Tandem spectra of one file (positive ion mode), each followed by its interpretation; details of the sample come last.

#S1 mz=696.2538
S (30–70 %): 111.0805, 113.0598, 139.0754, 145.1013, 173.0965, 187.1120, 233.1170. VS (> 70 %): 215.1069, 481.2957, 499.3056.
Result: Low-mass fragments fit 145.1013 C11H13+, 113.0598 C6H9O2+, 111.0805 C7H11O+. Eluted at 3.2 min.

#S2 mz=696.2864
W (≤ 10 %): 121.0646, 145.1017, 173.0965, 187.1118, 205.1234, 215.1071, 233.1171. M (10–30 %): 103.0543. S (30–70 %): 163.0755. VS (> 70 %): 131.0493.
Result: Candidate ion formulas, none certain: C33H46NO15+ 0.59. Top candidate: [M+NH4]+ of C33H42O15. Under C33H46NO15+: fragments: 215.1071 C14H15O2+, 187.1118 C13H15O+, 173.0965 C12H13O+, 163.0755 C10H11O2+, 131.0493 C9H7O+, 103.0543 C8H7+. Eluted at 3.6 min.

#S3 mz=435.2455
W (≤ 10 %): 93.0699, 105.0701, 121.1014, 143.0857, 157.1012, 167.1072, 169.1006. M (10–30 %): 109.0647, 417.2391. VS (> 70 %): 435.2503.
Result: Low-mass fragments fit 169.1006 C13H13+, 167.1072 C10H15O2+, 157.1012 C12H13+, 143.0857 C11H11+, 121.1014 C9H13+, 109.0647 C7H9O+, 105.0701 C8H9+, 93.0699 C7H9+. Eluted at 4.7 min.

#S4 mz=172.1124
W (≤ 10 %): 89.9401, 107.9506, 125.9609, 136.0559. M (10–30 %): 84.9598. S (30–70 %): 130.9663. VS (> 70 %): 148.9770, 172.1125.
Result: Reads as inorganic or metal-containing ion. Eluted at 1.6 min.

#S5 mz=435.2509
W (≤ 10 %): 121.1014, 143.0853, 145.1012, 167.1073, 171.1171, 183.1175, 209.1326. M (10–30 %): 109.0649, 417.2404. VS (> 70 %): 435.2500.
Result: Candidate ion formulas, none certain: C21H40O7P+ 0.56; C23H35N2O6+ 0.19; C26H36NaO4+ 0.15. Top candidate: [M+H]+ of C21H39O7P. Under C21H40O7P+: fragments: 417.2404 C21H38O6P+, 209.1326 C16H17+, 183.1175 C14H15+, 171.1171 C13H15+, 167.1073 C10H15O2+, 145.1012 C11H13+, 143.0853 C11H11+, 121.1014 C9H13+, 109.0649 C7H9O+. Neutral losses: H2O to 417.2404. Eluted at 4.7 min.

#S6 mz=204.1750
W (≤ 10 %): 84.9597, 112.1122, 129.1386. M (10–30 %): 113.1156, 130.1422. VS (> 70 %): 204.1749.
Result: Low-mass fragments fit 112.1122 C7H14N+. Eluted at 1.6 min.

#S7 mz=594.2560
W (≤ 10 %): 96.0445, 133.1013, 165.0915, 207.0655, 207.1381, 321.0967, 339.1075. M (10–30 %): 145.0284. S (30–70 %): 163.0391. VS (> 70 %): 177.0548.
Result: Candidate ion formulas, none certain: C29H40NO12+ 0.67. Top candidate: [M+NH4]+ of C29H36O12. Under C29H40NO12+: peaks explained: 339.1075 C16H19O8+, 321.0967 C16H17O7+, 207.1381 C13H19O2+, 177.0548 C10H9O3+, 163.0391 C9H7O3+, 145.0284 C9H5O2+. Eluted at 3.0 min.

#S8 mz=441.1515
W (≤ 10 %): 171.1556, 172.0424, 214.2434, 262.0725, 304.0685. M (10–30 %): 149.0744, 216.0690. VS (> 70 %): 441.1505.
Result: Candidate ion formulas, none certain: C20H29N2O5S2+ 0.39. Eluted at 1.5 min.

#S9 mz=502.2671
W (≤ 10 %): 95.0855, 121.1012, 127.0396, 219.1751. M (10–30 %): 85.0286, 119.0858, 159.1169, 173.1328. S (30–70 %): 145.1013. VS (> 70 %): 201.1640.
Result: Likely formula C24H36O10 ([M+NH4]+, ion C24H40NO10+). Eluted at 3.3 min.
Peak assignments: 85.0286: C4H5O2+ | 95.0855: C7H11+ | 119.0858: C9H11+ | 121.1012: C9H13+ | 127.0396: C6H7O3+ | 145.1013: C11H13+ | 159.1169: C12H15+ | 173.1328: C13H17+ | 201.1640: C15H21+ | 219.1751: C15H23O+

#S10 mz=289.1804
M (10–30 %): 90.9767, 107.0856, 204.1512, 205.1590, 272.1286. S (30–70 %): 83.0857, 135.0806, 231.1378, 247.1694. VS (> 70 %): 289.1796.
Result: Likely formula C18H24O3 ([M+H]+, ion C18H25O3+). Eluted at 3.8 min.
Peak assignments: 83.0857: C6H11+ | 107.0856: C8H11+ | 135.0806: C9H11O+ | 204.1512: C14H20O+• | 205.1590: C14H21O+ (loss of C4H4O2) | 231.1378: C15H19O2+ (loss of C3H6O) | 247.1694: C16H23O2+ (loss of C2H2O) | 289.1796: precursor

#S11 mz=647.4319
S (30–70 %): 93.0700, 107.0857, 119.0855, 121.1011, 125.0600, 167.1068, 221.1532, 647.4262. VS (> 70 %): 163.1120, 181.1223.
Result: Candidate ion formulas, none certain: C41H59O6+ 0.76. Top candidate: [M+H]+ of C41H58O6. Under C41H59O6+: assigned ions: 221.1532 C14H21O2+, 181.1223 C11H17O2+, 167.1068 C10H15O2+, 163.1120 C11H15O+, 125.0600 C7H9O2+, 121.1011 C9H13+, 119.0855 C9H11+, 107.0857 C8H11+, 93.0700 C7H9+. Eluted at 5.2 min.

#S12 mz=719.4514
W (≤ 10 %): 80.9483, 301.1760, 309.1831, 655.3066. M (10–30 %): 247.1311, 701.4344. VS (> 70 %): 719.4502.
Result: Ion formula probably C42H64NaO8+. Eluted at 4.3 min.

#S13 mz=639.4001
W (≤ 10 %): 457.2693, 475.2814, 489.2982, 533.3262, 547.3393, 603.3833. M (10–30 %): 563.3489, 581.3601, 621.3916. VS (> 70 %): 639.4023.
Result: Ion formula probably C40H56NaO5+. This ion alone may not settle the call. Eluted at 5.4 min.
Peak assignments: 475.2814: C29H40NaO4+ | 547.3393: C33H48NaO5+ (loss of C7H8) | 563.3489: C37H48NaO3+ (loss of C3H8O2) | 581.3601: C37H50NaO4+ (loss of C3H6O) | 621.3916: C40H54NaO4+ (loss of H2O) | 639.4023: precursor

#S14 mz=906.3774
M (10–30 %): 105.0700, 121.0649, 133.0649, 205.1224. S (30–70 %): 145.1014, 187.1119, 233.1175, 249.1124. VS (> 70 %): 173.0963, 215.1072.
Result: Low-mass fragments fit 145.1014 C11H13+, 121.0649 C8H9O+, 105.0700 C8H9+. Eluted at 3.5 min.

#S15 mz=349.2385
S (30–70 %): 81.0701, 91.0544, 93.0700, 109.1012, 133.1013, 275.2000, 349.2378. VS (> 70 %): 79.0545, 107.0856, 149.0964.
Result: A weak lead: MG 18:4;O, C21H34O5, [M+H-H2O]+. Eluted at 5.0 min.
Peak assignments: 79.0545: C6H7+ | 81.0701: C6H9+ | 91.0544: C7H7+ | 93.0700: C7H9+ | 107.0856: C8H11+ | 109.1012: C8H13+ | 133.1013: C10H13+ | 149.0964: C10H13O+ | 275.2000: C18H27O2+ (loss of C3H6O2) | 349.2378: precursor

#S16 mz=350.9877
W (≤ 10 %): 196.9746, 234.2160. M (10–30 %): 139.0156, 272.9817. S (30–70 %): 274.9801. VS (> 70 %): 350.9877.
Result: Ion formula probably C9H18Cl3NaO4P+. What was isolated is the M+2 isotope of that ion. Eluted at 4.6 min.

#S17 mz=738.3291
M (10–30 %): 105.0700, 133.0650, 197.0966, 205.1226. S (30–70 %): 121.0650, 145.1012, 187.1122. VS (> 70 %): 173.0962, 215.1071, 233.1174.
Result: Candidate ion formulas, none certain: C43H48NO10+ 0.33. Low-mass fragments fit 145.1012 C11H13+, 121.0650 C8H9O+, 105.0700 C8H9+. Eluted at 3.8 min.

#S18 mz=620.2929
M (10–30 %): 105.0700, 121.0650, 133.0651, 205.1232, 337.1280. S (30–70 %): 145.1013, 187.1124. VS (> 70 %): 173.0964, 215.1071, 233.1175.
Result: Candidate ion formulas, none certain: C28H46NO14+ 0.79. Top candidate: [M+NH4]+ of C28H42O14. Under C28H46NO14+: peaks explained: 337.1280 C17H21O7+, 233.1175 C14H17O3+, 215.1071 C14H15O2+, 205.1232 C13H17O2+, 187.1124 C13H15O+, 173.0964 C12H13O+, 145.1013 C11H13+, 133.0651 C9H9O+, 121.0650 C8H9O+, 105.0700 C8H9+. Eluted at 3.5 min.

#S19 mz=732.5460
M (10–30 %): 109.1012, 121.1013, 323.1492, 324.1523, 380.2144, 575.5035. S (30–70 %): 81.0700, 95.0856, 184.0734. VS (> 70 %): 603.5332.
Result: Low-mass fragments fit 121.1013 C9H13+, 109.1012 C8H13+, 95.0856 C7H11+, 81.0700 C6H9+. Eluted at 5.7 min.

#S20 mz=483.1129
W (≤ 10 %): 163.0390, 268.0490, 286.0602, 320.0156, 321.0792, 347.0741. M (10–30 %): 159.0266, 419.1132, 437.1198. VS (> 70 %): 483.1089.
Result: Ion formula probably C19H24NaO13+. Eluted at 1.7 min.
Peak assignments: 159.0266: C4H8NaO5+ | 163.0390: C9H7O3+ | 320.0156: C12H9NaO9+• | 321.0792: C10H18NaO10+ | 347.0741: C15H16NaO8+ | 483.1089: precursor

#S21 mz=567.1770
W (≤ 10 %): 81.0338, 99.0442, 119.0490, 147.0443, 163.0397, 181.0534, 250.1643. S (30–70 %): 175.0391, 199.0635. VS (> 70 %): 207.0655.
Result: Candidate ion formulas, none certain: C32H27N2O8+ 0.22. Eluted at 2.2 min.

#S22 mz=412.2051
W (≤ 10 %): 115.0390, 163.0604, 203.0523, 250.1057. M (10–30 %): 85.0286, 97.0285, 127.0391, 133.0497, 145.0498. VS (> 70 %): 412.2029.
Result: Low-mass fragments fit 163.0604 C6H11O5+, 145.0498 C6H9O4+, 133.0497 C5H9O4+, 127.0391 C6H7O3+, 115.0390 C5H7O3+, 97.0285 C5H5O2+, 85.0286 C4H5O2+. Eluted at 1.9 min.

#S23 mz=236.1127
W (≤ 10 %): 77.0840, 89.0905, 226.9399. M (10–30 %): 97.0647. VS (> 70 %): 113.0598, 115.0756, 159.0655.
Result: Likely formula C9H14O6 ([M+NH4]+, ion C9H18NO6+). Eluted at 2.4 min.
Peak assignments: 97.0647: C6H9O+ | 113.0598: C6H9O2+ | 115.0756: C6H11O2+ | 159.0655: C7H11O4+ (loss of C2H7NO2)
Possible structures for C9H14O6 [M+NH4]+ (probability): triacetin, CC(=O)OCC(COC(C)=O)OC(C)=O (22%) | none of these (78%)

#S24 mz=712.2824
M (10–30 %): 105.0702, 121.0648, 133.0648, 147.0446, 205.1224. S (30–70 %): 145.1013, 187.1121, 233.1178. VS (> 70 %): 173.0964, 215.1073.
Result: Ion formula probably C33H46NO16+. Eluted at 3.3 min.
Peak assignments: 105.0702: C8H9+ | 121.0648: C8H9O+ | 133.0648: C9H9O+ | 145.1013: C11H13+ | 147.0446: C9H7O2+ | 173.0964: C12H13O+ | 187.1121: C13H15O+ | 205.1224: C13H17O2+ | 215.1073: C14H15O2+ | 233.1178: C14H17O3+

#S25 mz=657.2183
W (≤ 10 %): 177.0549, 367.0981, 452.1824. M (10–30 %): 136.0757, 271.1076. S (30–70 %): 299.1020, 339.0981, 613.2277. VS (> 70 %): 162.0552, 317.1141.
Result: Neutral losses: CO2 to 613.2277. Low-mass fragments fit 136.0757 C8H10NO+. Eluted at 3.3 min.

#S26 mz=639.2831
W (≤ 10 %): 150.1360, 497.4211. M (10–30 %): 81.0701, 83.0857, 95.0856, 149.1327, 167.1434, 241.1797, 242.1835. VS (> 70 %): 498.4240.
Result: Ion formula C36H39N4O7+; adduct and structure open. This scan alone may not settle the call. Much of the strong signal is not assigned to this ion. Eluted at 5.5 min.

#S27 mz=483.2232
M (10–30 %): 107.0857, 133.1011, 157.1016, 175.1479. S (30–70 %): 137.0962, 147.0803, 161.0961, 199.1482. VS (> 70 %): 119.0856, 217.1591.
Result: Candidate ion formulas, none certain: C24H35O10+ 0.85. Top candidate: [M+H]+ of C24H34O10. Under C24H35O10+: fragments: 217.1591 C15H21O+, 199.1482 C15H19+, 175.1479 C13H19+, 161.0961 C11H13O+, 157.1016 C12H13+, 147.0803 C10H11O+, 137.0962 C9H13O+, 133.1011 C10H13+, 119.0856 C9H11+, 107.0857 C8H11+. Eluted at 3.5 min.

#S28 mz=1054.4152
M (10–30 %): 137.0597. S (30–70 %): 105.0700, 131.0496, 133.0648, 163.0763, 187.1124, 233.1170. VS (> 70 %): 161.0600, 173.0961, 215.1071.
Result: Low-mass fragments fit 105.0700 C8H9+. Eluted at 3.1 min.

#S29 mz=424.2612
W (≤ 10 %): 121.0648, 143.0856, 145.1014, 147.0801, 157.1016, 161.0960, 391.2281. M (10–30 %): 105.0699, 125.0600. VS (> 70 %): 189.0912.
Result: Candidate ion formulas, none certain: C23H39NO4P+ 0.25; C25H34N3O3+ 0.08. Low-mass fragments fit 157.1016 C12H13+, 145.1014 C11H13+, 143.0856 C11H11+, 125.0600 C7H9O2+, 121.0648 C8H9O+, 105.0699 C8H9+. Eluted at 4.9 min.

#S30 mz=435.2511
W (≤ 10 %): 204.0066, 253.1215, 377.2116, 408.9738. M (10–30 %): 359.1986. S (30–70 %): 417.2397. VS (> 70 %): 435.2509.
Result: Candidate ion formulas, none certain: C26H36NaO4+ 0.46. Neutral losses: H2O to 417.2397. Eluted at 4.2 min.

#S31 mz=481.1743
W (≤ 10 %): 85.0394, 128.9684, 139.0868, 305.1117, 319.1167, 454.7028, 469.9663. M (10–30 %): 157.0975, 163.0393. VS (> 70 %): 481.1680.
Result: Candidate ion formulas, none certain: C27H24F3N2O3+ 0.13. Low-mass fragments fit 157.0975 C7H13N2O2+, 139.0868 C7H11N2O+. Eluted at 2.5 min.

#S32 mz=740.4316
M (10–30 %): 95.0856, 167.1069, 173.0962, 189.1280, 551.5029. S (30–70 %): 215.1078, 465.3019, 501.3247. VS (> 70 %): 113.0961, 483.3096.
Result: Candidate ion formulas, none certain: C49H58NO5+ 0.28. Low-mass fragments fit 113.0961 C7H13O+, 95.0856 C7H11+. Eluted at 3.8 min.

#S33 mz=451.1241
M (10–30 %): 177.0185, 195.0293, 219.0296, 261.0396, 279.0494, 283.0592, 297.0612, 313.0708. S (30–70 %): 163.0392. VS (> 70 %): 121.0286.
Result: Tentatively 6C-glucosyl-2-hydroxynaringenin, O=C(CC(=O)c1c(O)cc(O)c(C2OC(CO)C(O)C(O)C2O)c1O)c1ccc(O)cc1 (C21H22O11, [M+H]+). Eluted at 2.1 min.
Peak assignments: 121.0286: C7H5O2+ | 163.0392: C9H7O3+ | 177.0185: C9H5O4+ | 195.0293: C9H7O5+ | 219.0296: C11H7O5+ | 261.0396: C13H9O6+ | 279.0494: C13H11O7+ | 283.0592: C16H11O5+ | 297.0612: C13H13O8+ | 313.0708: C17H13O6+
Possible structures for C21H22O11 [M+H]+ (probability): 6C-glucosyl-2-hydroxynaringenin, O=C(CC(=O)c1c(O)cc(O)c(C2OC(CO)C(O)C(O)C2O)c1O)c1ccc(O)cc1 (56%) | O=C1CC(O)(c2ccc(O)cc2)Oc2c1c(O)cc(O)c2C1OC(CO)C(O)C(O)C1O (5%) | none of these (39%)

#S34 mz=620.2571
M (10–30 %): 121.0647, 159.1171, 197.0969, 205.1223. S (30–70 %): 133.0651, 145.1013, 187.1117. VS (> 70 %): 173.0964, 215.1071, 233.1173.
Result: Likely formula C27H38O15 ([M+NH4]+, ion C27H42NO15+). Eluted at 3.2 min.
Peak assignments: 121.0647: C8H9O+ | 133.0651: C9H9O+ | 145.1013: C11H13+ | 159.1171: C12H15+ | 173.0964: C12H13O+ | 187.1117: C13H15O+ | 197.0969: C14H13O+ | 205.1223: C13H17O2+ | 215.1071: C14H15O2+ | 233.1173: C14H17O3+

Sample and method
Species: Cucumis melo (melon)
Mass spectrometer: Q Exactive
Sample metadata: time: 5 days; treatment: co-inoculation Pseudomonas chlororaphis 1606 + Bacillus subtilis triple mutant; material: leaves
Project: bacterized leaves
Tags: Leaves changes after bacterization
